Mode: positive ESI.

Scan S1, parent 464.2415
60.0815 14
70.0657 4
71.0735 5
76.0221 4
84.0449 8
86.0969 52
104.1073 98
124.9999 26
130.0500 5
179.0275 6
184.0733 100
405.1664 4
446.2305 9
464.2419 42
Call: Fragments with one fitting formula: 104.1073 C5H14NO+, 86.0969 C5H12N+, 84.0449 C4H6NO+, 60.0815 C3H10N+. Commonly read as 104.1073 (choline), though other structures fit. Observed at 143 s.

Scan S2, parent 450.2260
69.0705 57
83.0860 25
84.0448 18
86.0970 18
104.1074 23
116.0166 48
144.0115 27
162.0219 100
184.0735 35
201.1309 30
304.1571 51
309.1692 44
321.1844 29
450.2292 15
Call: Precursor loses C5H7NO3 to 321.1844. Fragments with one fitting formula: 104.1074 C5H14NO+, 86.0970 C5H12N+, 84.0448 C4H6NO+, 83.0860 C6H11+, 69.0705 C5H9+. Commonly read as 104.1074 (choline), 84.0448 (glutamate or glutamine fragment), though other structures fit. Ranked ion formulas (unconfirmed): C19H36N3O7S+ 0.13. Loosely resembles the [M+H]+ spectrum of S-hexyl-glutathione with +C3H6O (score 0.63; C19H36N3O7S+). Observed at 145 s.

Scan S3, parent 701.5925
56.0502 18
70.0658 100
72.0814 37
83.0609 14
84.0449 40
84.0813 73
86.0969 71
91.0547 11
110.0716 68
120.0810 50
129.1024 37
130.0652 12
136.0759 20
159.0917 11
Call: Fragments with one fitting formula: 159.0917 C10H11N2+, 136.0759 C8H10NO+, 130.0652 C9H8N+, 120.0810 C8H10N+, 110.0716 C5H8N3+, 91.0547 C7H7+, 86.0969 C5H12N+, 84.0813 C5H10N+, 84.0449 C4H6NO+, 83.0609 C4H7N2+, 72.0814 C4H10N+, 70.0658 C4H8N+, 56.0502 C3H6N+. Commonly read as 136.0759 (tyrosine immonium), 120.0810 (phenylalanine immonium), 110.0716 (histidine immonium), though other structures fit. Observed at 146 s.

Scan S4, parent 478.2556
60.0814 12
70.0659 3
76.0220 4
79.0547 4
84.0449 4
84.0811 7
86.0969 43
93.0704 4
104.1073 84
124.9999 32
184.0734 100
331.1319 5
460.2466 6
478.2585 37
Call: Fragments with one fitting formula: 104.1073 C5H14NO+, 86.0969 C5H12N+, 84.0811 C5H10N+, 60.0814 C3H10N+. Commonly read as 104.1073 (choline), though other structures fit. Observed at 147 s.

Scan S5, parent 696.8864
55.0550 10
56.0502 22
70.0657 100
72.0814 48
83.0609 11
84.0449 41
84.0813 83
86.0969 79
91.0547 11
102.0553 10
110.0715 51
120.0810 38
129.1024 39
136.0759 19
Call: Fragments with one fitting formula: 120.0810 C8H10N+, 110.0715 C5H8N3+, 102.0553 C4H8NO2+, 91.0547 C7H7+, 86.0969 C5H12N+, 84.0813 C5H10N+, 84.0449 C4H6NO+, 83.0609 C4H7N2+, 72.0814 C4H10N+, 70.0657 C4H8N+, 56.0502 C3H6N+, 55.0550 C4H7+. Commonly read as 120.0810 (phenylalanine immonium), 110.0715 (histidine immonium), 86.0969 (leucine or isoleucine immonium), though other structures fit. Observed at 147 s.

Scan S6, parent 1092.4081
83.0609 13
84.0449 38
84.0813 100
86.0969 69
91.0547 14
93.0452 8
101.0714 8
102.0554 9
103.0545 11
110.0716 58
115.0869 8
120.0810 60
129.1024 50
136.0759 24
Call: Fragments with one fitting formula: 129.1024 C6H13N2O+, 120.0810 C8H10N+, 115.0869 C5H11N2O+, 110.0716 C5H8N3+, 103.0545 C8H7+, 102.0554 C4H8NO2+, 101.0714 C4H9N2O+, 93.0452 C5H5N2+, 91.0547 C7H7+, 86.0969 C5H12N+, 84.0813 C5H10N+, 84.0449 C4H6NO+, 83.0609 C4H7N2+. Commonly read as 120.0810 (phenylalanine immonium), 110.0716 (histidine immonium), 86.0969 (leucine or isoleucine immonium), though other structures fit. Observed at 148 s.

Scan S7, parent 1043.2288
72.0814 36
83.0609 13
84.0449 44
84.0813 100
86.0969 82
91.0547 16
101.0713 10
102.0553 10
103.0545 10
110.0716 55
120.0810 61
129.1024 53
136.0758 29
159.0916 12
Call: Fragments with one fitting formula: 159.0916 C10H11N2+, 120.0810 C8H10N+, 110.0716 C5H8N3+, 103.0545 C8H7+, 102.0553 C4H8NO2+, 101.0713 C4H9N2O+, 91.0547 C7H7+, 86.0969 C5H12N+, 84.0813 C5H10N+, 84.0449 C4H6NO+, 83.0609 C4H7N2+, 72.0814 C4H10N+. Commonly read as 120.0810 (phenylalanine immonium), 110.0716 (histidine immonium), 91.0547 (benzyl or tropylium), though other structures fit. Observed at 148 s.

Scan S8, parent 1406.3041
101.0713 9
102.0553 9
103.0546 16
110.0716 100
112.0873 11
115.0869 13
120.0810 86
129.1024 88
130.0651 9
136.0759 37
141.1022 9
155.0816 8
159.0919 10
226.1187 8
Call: Fragments with one fitting formula: 159.0919 C10H11N2+, 136.0759 C8H10NO+, 130.0651 C9H8N+, 129.1024 C6H13N2O+, 120.0810 C8H10N+, 115.0869 C5H11N2O+, 112.0873 C5H10N3+, 110.0716 C5H8N3+, 103.0546 C8H7+, 102.0553 C4H8NO2+, 101.0713 C4H9N2O+. Commonly read as 136.0759 (tyrosine immonium), 120.0810 (phenylalanine immonium), 110.0716 (histidine immonium), though other structures fit. Observed at 148 s.

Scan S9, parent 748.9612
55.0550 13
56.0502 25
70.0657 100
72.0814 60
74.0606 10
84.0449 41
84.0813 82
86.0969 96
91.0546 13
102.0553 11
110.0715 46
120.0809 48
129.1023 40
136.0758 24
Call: Fragments with one fitting formula: 120.0809 C8H10N+, 110.0715 C5H8N3+, 102.0553 C4H8NO2+, 91.0546 C7H7+, 86.0969 C5H12N+, 84.0813 C5H10N+, 84.0449 C4H6NO+, 74.0606 C3H8NO+, 72.0814 C4H10N+, 70.0657 C4H8N+, 56.0502 C3H6N+, 55.0550 C4H7+. Commonly read as 120.0809 (phenylalanine immonium), 110.0715 (histidine immonium), 86.0969 (leucine or isoleucine immonium), though other structures fit. Observed at 149 s.

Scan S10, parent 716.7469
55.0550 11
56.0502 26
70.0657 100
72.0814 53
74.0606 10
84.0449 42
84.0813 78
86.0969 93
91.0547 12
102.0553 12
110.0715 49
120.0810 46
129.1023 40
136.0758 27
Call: Fragments with one fitting formula: 120.0810 C8H10N+, 110.0715 C5H8N3+, 102.0553 C4H8NO2+, 91.0547 C7H7+, 86.0969 C5H12N+, 84.0813 C5H10N+, 84.0449 C4H6NO+, 74.0606 C3H8NO+, 72.0814 C4H10N+, 70.0657 C4H8N+, 56.0502 C3H6N+, 55.0550 C4H7+. Commonly read as 120.0810 (phenylalanine immonium), 110.0715 (histidine immonium), 86.0969 (leucine or isoleucine immonium), though other structures fit. Observed at 150 s.

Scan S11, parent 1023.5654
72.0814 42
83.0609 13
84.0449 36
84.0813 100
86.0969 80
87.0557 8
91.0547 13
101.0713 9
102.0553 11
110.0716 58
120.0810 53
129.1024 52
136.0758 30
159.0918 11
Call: Fragments with one fitting formula: 159.0918 C10H11N2+, 120.0810 C8H10N+, 110.0716 C5H8N3+, 102.0553 C4H8NO2+, 101.0713 C4H9N2O+, 91.0547 C7H7+, 87.0557 C3H7N2O+, 86.0969 C5H12N+, 84.0813 C5H10N+, 84.0449 C4H6NO+, 83.0609 C4H7N2+, 72.0814 C4H10N+. Commonly read as 120.0810 (phenylalanine immonium), 110.0716 (histidine immonium), 86.0969 (leucine or isoleucine immonium), though other structures fit. Observed at 151 s.

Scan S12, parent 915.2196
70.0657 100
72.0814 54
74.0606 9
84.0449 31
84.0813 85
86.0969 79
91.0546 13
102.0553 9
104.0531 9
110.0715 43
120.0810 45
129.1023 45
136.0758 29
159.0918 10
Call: Fragments with one fitting formula: 159.0918 C10H11N2+, 120.0810 C8H10N+, 110.0715 C5H8N3+, 102.0553 C4H8NO2+, 91.0546 C7H7+, 86.0969 C5H12N+, 84.0813 C5H10N+, 84.0449 C4H6NO+, 74.0606 C3H8NO+, 72.0814 C4H10N+, 70.0657 C4H8N+. Commonly read as 120.0810 (phenylalanine immonium), 110.0715 (histidine immonium), 86.0969 (leucine or isoleucine immonium), though other structures fit. Observed at 152 s.

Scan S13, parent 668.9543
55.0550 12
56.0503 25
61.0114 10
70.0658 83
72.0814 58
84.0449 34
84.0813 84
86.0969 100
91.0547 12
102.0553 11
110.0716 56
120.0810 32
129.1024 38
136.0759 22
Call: Fragments with one fitting formula: 136.0759 C8H10NO+, 129.1024 C6H13N2O+, 120.0810 C8H10N+, 110.0716 C5H8N3+, 102.0553 C4H8NO2+, 91.0547 C7H7+, 86.0969 C5H12N+, 84.0813 C5H10N+, 84.0449 C4H6NO+, 72.0814 C4H10N+, 70.0658 C4H8N+, 56.0503 C3H6N+, 55.0550 C4H7+. Commonly read as 136.0759 (tyrosine immonium), 120.0810 (phenylalanine immonium), 110.0716 (histidine immonium), though other structures fit. Observed at 152 s.

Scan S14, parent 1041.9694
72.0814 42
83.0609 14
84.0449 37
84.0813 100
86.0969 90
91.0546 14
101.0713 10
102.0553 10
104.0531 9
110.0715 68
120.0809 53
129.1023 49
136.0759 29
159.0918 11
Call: Fragments with one fitting formula: 159.0918 C10H11N2+, 120.0809 C8H10N+, 110.0715 C5H8N3+, 102.0553 C4H8NO2+, 101.0713 C4H9N2O+, 91.0546 C7H7+, 86.0969 C5H12N+, 84.0813 C5H10N+, 84.0449 C4H6NO+, 83.0609 C4H7N2+, 72.0814 C4H10N+. Commonly read as 120.0809 (phenylalanine immonium), 110.0715 (histidine immonium), 84.0813 (lysine or pipecolate immonium), though other structures fit. Observed at 154 s.

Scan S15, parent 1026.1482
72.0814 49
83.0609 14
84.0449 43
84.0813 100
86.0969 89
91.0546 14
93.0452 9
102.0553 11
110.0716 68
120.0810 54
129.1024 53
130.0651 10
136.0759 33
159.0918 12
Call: Fragments with one fitting formula: 159.0918 C10H11N2+, 136.0759 C8H10NO+, 130.0651 C9H8N+, 129.1024 C6H13N2O+, 120.0810 C8H10N+, 110.0716 C5H8N3+, 102.0553 C4H8NO2+, 93.0452 C5H5N2+, 91.0546 C7H7+, 86.0969 C5H12N+, 84.0813 C5H10N+, 84.0449 C4H6NO+, 83.0609 C4H7N2+, 72.0814 C4H10N+. Commonly read as 136.0759 (tyrosine immonium), 120.0810 (phenylalanine immonium), 110.0716 (histidine immonium), though other structures fit. Observed at 156 s.

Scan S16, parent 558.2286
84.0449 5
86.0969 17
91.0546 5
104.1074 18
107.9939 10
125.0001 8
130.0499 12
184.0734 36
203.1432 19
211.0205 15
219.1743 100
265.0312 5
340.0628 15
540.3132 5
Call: Fragments with one fitting formula: 130.0499 C5H8NO3+, 104.1074 C5H14NO+, 91.0546 C7H7+, 86.0969 C5H12N+, 84.0449 C4H6NO+. Commonly read as 104.1074 (choline), though other structures fit. Observed at 157 s.

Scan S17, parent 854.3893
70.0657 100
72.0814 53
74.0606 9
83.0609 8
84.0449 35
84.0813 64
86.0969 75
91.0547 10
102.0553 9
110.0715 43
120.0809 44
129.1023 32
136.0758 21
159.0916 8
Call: Fragments with one fitting formula: 159.0916 C10H11N2+, 120.0809 C8H10N+, 110.0715 C5H8N3+, 102.0553 C4H8NO2+, 91.0547 C7H7+, 86.0969 C5H12N+, 84.0813 C5H10N+, 84.0449 C4H6NO+, 83.0609 C4H7N2+, 74.0606 C3H8NO+, 72.0814 C4H10N+, 70.0657 C4H8N+. Commonly read as 120.0809 (phenylalanine immonium), 110.0715 (histidine immonium), 86.0969 (leucine or isoleucine immonium), though other structures fit. Observed at 158 s.

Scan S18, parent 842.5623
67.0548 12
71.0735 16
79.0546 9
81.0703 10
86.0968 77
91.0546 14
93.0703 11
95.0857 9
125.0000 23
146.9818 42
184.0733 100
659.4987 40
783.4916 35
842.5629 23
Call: Ion formula probably C47H82NNaO8P+. Observed at 237 s.
Assigned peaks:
- 842.5629 C47H82NNaO8P+ (precursor)
- 146.9818 C2H5NaO4P+
- 95.0857 C7H11+
- 93.0703 C7H9+
- 91.0546 C7H7+
- 86.0968 C5H12N+
- 81.0703 C6H9+
- 79.0546 C6H7+
- 67.0548 C5H7+

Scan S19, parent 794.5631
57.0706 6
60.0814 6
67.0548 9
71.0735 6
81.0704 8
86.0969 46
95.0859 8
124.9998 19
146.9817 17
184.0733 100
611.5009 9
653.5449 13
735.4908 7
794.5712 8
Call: Ion formula probably C43H82NNaO8P+. Another ion of the same compound would help confirm this. Observed at 271 s.
Assigned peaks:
- 794.5712 C43H82NNaO8P+ (precursor)
- 146.9817 C2H5NaO4P+
- 95.0859 C7H11+
- 86.0969 C5H12N+
- 81.0704 C6H9+
- 67.0548 C5H7+
- 60.0814 C3H10N+
- 57.0706 C4H9+

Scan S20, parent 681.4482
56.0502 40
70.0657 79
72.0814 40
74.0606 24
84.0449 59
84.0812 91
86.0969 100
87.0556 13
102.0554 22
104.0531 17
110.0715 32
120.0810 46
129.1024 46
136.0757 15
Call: Fragments with one fitting formula: 120.0810 C8H10N+, 110.0715 C5H8N3+, 102.0554 C4H8NO2+, 87.0556 C3H7N2O+, 86.0969 C5H12N+, 84.0812 C5H10N+, 84.0449 C4H6NO+, 74.0606 C3H8NO+, 72.0814 C4H10N+, 70.0657 C4H8N+, 56.0502 C3H6N+. Commonly read as 120.0810 (phenylalanine immonium), 110.0715 (histidine immonium), 84.0812 (lysine or pipecolate immonium), though other structures fit. Observed at 349 s.

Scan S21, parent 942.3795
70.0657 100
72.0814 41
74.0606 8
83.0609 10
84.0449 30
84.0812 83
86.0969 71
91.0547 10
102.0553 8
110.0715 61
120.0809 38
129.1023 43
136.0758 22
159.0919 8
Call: Fragments with one fitting formula: 159.0919 C10H11N2+, 120.0809 C8H10N+, 110.0715 C5H8N3+, 102.0553 C4H8NO2+, 91.0547 C7H7+, 86.0969 C5H12N+, 84.0812 C5H10N+, 84.0449 C4H6NO+, 83.0609 C4H7N2+, 74.0606 C3H8NO+, 72.0814 C4H10N+, 70.0657 C4H8N+. Commonly read as 120.0809 (phenylalanine immonium), 110.0715 (histidine immonium), 84.0812 (lysine or pipecolate immonium), though other structures fit. Observed at 349 s.

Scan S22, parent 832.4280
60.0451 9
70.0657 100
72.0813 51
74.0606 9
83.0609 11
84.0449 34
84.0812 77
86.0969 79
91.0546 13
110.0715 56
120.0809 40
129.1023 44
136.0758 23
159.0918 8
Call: Fragments with one fitting formula: 159.0918 C10H11N2+, 120.0809 C8H10N+, 110.0715 C5H8N3+, 91.0546 C7H7+, 86.0969 C5H12N+, 84.0812 C5H10N+, 84.0449 C4H6NO+, 83.0609 C4H7N2+, 74.0606 C3H8NO+, 72.0813 C4H10N+, 70.0657 C4H8N+, 60.0451 C2H6NO+. Commonly read as 120.0809 (phenylalanine immonium), 110.0715 (histidine immonium), 84.0812 (lysine or pipecolate immonium), though other structures fit. Observed at 350 s.

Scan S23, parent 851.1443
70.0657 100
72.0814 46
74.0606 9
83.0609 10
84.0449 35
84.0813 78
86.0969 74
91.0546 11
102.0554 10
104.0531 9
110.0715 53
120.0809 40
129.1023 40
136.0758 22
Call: Fragments with one fitting formula: 120.0809 C8H10N+, 110.0715 C5H8N3+, 102.0554 C4H8NO2+, 91.0546 C7H7+, 86.0969 C5H12N+, 84.0813 C5H10N+, 84.0449 C4H6NO+, 83.0609 C4H7N2+, 74.0606 C3H8NO+, 72.0814 C4H10N+, 70.0657 C4H8N+. Commonly read as 120.0809 (phenylalanine immonium), 110.0715 (histidine immonium), 86.0969 (leucine or isoleucine immonium), though other structures fit. Observed at 350 s.

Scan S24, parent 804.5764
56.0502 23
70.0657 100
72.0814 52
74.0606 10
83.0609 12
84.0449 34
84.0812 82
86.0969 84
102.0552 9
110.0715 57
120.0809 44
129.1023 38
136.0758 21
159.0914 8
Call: Fragments with one fitting formula: 159.0914 C10H11N2+, 120.0809 C8H10N+, 110.0715 C5H8N3+, 102.0552 C4H8NO2+, 86.0969 C5H12N+, 84.0812 C5H10N+, 84.0449 C4H6NO+, 83.0609 C4H7N2+, 74.0606 C3H8NO+, 72.0814 C4H10N+, 70.0657 C4H8N+, 56.0502 C3H6N+. Commonly read as 120.0809 (phenylalanine immonium), 110.0715 (histidine immonium), 84.0812 (lysine or pipecolate immonium), though other structures fit. Observed at 352 s.

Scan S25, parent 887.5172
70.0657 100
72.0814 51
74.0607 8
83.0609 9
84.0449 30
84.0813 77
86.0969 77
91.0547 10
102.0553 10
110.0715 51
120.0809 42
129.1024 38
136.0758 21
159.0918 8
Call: Fragments with one fitting formula: 159.0918 C10H11N2+, 120.0809 C8H10N+, 110.0715 C5H8N3+, 102.0553 C4H8NO2+, 91.0547 C7H7+, 86.0969 C5H12N+, 84.0813 C5H10N+, 84.0449 C4H6NO+, 83.0609 C4H7N2+, 74.0607 C3H8NO+, 72.0814 C4H10N+, 70.0657 C4H8N+. Commonly read as 120.0809 (phenylalanine immonium), 110.0715 (histidine immonium), 86.0969 (leucine or isoleucine immonium), though other structures fit. Observed at 353 s.

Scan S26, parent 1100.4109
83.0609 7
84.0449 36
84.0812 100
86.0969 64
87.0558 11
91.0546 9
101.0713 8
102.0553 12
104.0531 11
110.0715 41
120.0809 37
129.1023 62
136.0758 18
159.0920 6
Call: Fragments with one fitting formula: 159.0920 C10H11N2+, 120.0809 C8H10N+, 110.0715 C5H8N3+, 102.0553 C4H8NO2+, 101.0713 C4H9N2O+, 91.0546 C7H7+, 87.0558 C3H7N2O+, 86.0969 C5H12N+, 84.0812 C5H10N+, 84.0449 C4H6NO+, 83.0609 C4H7N2+. Commonly read as 120.0809 (phenylalanine immonium), 110.0715 (histidine immonium), 86.0969 (leucine or isoleucine immonium), though other structures fit. Observed at 353 s.

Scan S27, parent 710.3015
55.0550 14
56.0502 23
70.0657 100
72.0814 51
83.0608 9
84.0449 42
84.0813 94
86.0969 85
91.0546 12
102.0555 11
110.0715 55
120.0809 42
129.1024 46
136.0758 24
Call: Fragments with one fitting formula: 120.0809 C8H10N+, 110.0715 C5H8N3+, 102.0555 C4H8NO2+, 91.0546 C7H7+, 86.0969 C5H12N+, 84.0813 C5H10N+, 84.0449 C4H6NO+, 83.0608 C4H7N2+, 72.0814 C4H10N+, 70.0657 C4H8N+, 56.0502 C3H6N+, 55.0550 C4H7+. Commonly read as 120.0809 (phenylalanine immonium), 110.0715 (histidine immonium), 84.0813 (lysine or pipecolate immonium), though other structures fit. Observed at 354 s.

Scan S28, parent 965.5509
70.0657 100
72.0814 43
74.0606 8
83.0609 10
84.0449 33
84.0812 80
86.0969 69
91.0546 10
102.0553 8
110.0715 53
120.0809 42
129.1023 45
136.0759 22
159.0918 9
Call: Fragments with one fitting formula: 159.0918 C10H11N2+, 136.0759 C8H10NO+, 120.0809 C8H10N+, 110.0715 C5H8N3+, 102.0553 C4H8NO2+, 91.0546 C7H7+, 86.0969 C5H12N+, 84.0812 C5H10N+, 84.0449 C4H6NO+, 83.0609 C4H7N2+, 74.0606 C3H8NO+, 72.0814 C4H10N+, 70.0657 C4H8N+. Commonly read as 136.0759 (tyrosine immonium), 120.0809 (phenylalanine immonium), 110.0715 (histidine immonium), though other structures fit. Observed at 356 s.

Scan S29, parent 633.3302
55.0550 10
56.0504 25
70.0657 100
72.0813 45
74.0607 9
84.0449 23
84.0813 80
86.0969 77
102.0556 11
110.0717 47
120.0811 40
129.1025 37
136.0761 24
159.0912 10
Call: Fragments with one fitting formula: 136.0761 C8H10NO+, 129.1025 C6H13N2O+, 120.0811 C8H10N+, 110.0717 C5H8N3+, 102.0556 C4H8NO2+, 86.0969 C5H12N+, 84.0813 C5H10N+, 84.0449 C4H6NO+, 74.0607 C3H8NO+, 72.0813 C4H10N+, 70.0657 C4H8N+, 56.0504 C3H6N+, 55.0550 C4H7+. Commonly read as 136.0761 (tyrosine immonium), 120.0811 (phenylalanine immonium), 110.0717 (histidine immonium), though other structures fit. Observed at 357 s.

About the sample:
Source: Golden Syrian hamster
Mass spectrometer: Q Exactive Plus
Material: liver
Method: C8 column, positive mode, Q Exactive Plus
Treatment: antibiotics
Health: uninfected
Dataset: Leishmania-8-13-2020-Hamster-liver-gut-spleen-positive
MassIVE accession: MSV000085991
